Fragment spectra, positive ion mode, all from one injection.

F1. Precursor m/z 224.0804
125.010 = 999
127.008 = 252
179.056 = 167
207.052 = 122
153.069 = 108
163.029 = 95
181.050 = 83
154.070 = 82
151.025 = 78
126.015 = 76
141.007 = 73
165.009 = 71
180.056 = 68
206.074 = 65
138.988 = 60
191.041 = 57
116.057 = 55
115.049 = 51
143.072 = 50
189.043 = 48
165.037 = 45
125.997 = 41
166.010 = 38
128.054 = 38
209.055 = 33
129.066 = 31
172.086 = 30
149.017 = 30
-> Tentative formulas, best first: C7H15ClN3O3+ (63% of fragment height). Small ions: 115.049 C4H7N2O2+. RT = 2.7 min

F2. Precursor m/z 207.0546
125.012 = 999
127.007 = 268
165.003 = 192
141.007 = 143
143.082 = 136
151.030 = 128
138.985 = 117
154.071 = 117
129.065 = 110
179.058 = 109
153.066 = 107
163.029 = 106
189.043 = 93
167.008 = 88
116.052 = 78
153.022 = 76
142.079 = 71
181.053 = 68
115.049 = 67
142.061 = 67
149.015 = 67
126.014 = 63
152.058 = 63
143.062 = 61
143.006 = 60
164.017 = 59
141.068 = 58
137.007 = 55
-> Ion formula probably C12H12ClO+. This scan alone may not settle the call. Much of the strong signal is not assigned to this ion. RT = 2.8 min

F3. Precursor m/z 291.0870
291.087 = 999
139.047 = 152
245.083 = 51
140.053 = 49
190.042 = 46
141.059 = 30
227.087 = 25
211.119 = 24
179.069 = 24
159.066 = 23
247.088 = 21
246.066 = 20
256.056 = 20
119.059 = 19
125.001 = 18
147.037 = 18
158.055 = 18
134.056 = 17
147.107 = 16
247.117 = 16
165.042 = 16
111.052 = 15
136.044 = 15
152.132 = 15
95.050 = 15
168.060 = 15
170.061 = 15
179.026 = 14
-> Precursor loses CH3NO to 246.066, CH2O2 to 245.083. Small ions: 95.050 C6H7O+. RT = 3.3 min

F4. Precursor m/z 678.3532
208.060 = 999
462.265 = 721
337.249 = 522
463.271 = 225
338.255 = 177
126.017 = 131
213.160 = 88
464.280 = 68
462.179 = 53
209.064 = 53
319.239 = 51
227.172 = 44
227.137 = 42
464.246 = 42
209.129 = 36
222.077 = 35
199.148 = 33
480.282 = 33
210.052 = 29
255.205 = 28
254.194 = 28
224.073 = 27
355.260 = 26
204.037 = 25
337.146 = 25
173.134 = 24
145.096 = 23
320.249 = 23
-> Tentatively CC(CCC(=O)NCCS(=O)(=O)O)C1CCC2C3C(O)CC4CC(OC5OC(CO)C(O)C(O)C5O)CCC4(C)C3CC(O)C12C or a related isomer (C32H55NO12S, [M+H]+). (p = 0.52). RT = 4.0 min.
Peaks:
  464.246 C21H38NO10+
  462.179 C20H32NO9S+
  337.249 C24H33O+
  319.239 C24H31+
  208.060 C10H10NO4+
Possible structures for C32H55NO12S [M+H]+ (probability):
  CC(CCC(=O)NCCS(=O)(=O)O)C1CCC2C3C(O)CC4CC(OC5OC(CO)C(O)C(O)C5O)CCC4(C)C3CC(O)C12C 43%
  something else 57%

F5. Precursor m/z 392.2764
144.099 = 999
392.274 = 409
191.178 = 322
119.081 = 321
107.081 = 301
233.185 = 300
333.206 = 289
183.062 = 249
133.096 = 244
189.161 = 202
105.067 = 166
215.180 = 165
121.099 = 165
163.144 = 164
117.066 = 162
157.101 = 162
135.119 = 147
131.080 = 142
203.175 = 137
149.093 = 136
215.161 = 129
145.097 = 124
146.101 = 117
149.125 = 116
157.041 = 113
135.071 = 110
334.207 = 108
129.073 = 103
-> Composition C21H39NNaO4+; not identified further. This ion alone may not settle the call. Much of the strong signal is not assigned to this ion. RT = 5.2 min

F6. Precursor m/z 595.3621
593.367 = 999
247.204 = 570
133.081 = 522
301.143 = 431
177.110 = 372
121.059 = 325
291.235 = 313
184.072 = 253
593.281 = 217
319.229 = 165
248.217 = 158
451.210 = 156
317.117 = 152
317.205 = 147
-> C33H53O9+; most likely C33H52O9 as [M+H]+. No structure assigned. The selected precursor is its M+2 isotope peak. (p = 0.82). RT = 6.4 min

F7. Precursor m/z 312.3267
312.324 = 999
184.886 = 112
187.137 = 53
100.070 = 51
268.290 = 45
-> Ion formula probably C20H42NO+. This scan alone may not settle the call. RT = 8.3 min

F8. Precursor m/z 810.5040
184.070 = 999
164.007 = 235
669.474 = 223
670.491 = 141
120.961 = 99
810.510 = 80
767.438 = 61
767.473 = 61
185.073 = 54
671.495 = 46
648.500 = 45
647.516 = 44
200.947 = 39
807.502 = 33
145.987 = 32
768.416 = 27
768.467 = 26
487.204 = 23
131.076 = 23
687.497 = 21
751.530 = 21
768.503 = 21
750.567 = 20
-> Composition C45H74NNaO8P+; not identified further. Class: Glycerophospholipids. This scan alone may not settle the call. (p = 0.94). RT = 8.6 min.
Peaks:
  810.510 C45H74NNaO8P+ precursor
  164.007 C2H8NNaO4P+

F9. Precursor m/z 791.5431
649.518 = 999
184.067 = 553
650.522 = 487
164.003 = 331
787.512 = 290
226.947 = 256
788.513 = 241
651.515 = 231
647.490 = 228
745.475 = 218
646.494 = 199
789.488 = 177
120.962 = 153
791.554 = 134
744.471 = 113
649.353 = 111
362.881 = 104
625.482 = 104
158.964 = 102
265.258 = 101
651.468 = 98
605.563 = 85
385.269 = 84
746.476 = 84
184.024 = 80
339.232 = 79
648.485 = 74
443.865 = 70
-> Ion formula probably C45H77NO8P+. The selected precursor is its M+1 isotope peak. RT = 12.3 min

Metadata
Source given for the study: animalia
Mass spectrometer: maXis
Preparation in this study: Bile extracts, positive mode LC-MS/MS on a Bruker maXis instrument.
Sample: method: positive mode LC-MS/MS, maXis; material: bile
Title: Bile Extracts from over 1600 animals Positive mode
